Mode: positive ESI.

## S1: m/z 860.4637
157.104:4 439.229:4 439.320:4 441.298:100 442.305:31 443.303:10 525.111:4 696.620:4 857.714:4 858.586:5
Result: Best ion formula, uncertain: C42H70NO17+. RT = 18.8 min

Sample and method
Study organism: Microbial and fungal isolates from lichen
Acquired on: maXis
Study design: Microbial isolates (bacteria, fungi, cyanobacteria) were cultured from a Peltigera hymenina lichen on different agar media and extracted for LC-MS/MS. The data were co-networked with lichen scrape spectra to assign molecules to producer microbes.
This injection: material: agar culture extract
Project: Lichen isolates
